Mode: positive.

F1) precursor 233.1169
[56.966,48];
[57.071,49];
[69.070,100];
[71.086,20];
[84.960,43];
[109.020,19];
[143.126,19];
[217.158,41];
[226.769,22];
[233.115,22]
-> Ion formula probably C14H17O3+. RT 5.9 min.

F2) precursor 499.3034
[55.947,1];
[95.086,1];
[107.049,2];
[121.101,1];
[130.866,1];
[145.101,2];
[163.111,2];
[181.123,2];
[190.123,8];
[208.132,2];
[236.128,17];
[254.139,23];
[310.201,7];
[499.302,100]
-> Ion formula probably C28H44NaO6+. Another ion of the same compound would help confirm this. RT 8.2 min.

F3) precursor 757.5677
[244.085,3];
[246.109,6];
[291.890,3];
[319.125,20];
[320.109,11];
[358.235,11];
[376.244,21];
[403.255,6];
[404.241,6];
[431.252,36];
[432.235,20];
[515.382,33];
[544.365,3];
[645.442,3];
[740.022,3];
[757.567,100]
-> Ranked ion formulas (unconfirmed): C40H77N4O9+ (score 0.11, explains 93%). RT 10.5 min.

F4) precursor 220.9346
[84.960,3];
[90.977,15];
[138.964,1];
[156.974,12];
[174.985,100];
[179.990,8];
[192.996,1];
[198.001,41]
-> Reads as inorganic or metal-containing ion. RT 12.5 min.

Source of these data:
Mass spectrometer: Q Exactive Plus
Preparation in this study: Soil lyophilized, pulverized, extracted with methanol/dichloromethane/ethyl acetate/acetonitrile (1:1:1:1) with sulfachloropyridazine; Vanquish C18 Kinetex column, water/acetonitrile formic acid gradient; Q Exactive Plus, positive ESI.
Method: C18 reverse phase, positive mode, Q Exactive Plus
Material: backyard soil
Setting: city: Blue Springs
Extract: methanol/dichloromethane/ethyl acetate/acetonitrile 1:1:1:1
State: MO
Dataset: Universtiy of Oklahoma USA soils 2019
Repository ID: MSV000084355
